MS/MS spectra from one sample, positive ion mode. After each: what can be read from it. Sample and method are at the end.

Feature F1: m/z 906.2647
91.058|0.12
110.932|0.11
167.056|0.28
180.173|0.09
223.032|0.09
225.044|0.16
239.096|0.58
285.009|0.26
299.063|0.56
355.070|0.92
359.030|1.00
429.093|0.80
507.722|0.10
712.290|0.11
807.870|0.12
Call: Reads as siloxane background ion. Eluted at 0.1 min. CE 25.

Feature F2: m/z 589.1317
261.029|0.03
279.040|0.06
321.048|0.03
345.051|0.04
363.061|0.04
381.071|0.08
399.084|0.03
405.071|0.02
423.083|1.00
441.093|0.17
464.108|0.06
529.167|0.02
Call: Ranked ion formulas (unconfirmed): C26H25N2O14+ (94% of fragment height). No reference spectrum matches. Eluted at 0.9 min. CE 25.

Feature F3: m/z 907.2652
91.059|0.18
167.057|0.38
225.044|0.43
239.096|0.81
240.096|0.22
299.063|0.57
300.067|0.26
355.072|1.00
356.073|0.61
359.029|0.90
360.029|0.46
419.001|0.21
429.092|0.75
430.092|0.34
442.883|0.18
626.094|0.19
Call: Reads as siloxane background ion. Eluted at 0.4 min. CE 25.

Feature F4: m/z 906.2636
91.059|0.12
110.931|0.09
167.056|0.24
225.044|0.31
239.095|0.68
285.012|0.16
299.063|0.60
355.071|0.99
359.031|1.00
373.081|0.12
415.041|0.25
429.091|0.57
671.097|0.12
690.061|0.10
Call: Reads as siloxane background ion. Eluted at 0.8 min. CE 25.

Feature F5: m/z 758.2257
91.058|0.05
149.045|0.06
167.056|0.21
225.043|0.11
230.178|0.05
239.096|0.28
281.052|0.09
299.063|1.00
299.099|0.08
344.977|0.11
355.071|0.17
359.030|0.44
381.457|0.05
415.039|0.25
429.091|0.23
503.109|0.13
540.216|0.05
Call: Reads as siloxane background ion. Eluted at 0.1 min. CE 25.

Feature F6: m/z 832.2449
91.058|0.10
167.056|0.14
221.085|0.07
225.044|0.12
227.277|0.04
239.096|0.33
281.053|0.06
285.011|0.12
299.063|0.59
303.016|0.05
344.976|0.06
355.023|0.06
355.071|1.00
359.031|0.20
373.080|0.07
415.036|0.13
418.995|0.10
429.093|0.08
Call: Reads as siloxane background ion. Eluted at 0.3 min. CE 25.

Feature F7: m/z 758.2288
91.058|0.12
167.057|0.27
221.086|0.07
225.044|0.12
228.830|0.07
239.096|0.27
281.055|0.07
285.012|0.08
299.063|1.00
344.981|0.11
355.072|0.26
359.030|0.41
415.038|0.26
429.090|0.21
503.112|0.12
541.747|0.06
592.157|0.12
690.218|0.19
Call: Reads as siloxane background ion. Eluted at 0.9 min. CE 25.

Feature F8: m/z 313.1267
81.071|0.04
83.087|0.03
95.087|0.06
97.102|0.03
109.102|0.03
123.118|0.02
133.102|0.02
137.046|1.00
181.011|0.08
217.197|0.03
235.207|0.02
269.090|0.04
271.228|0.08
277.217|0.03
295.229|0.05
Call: Best ion formula, uncertain: C13H22NaO7+. Another ion of the same compound would help confirm this. The spectrum may be mixed. Eluted at 0.9 min. CE 25.
Peak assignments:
81.071: C6H9+
95.087: C7H11+
137.046: C4H9O5+

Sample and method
Acquired on: Thermo Q Exactive Plus Orbitrap
Method: positive mode, reversed phase C18
Run type: pooled QC
Sample: chromatography: Reversed phase; ACQUITY UPLC CSH C18 (100 x 2.1mm,1.7um); material: Liver
Dataset: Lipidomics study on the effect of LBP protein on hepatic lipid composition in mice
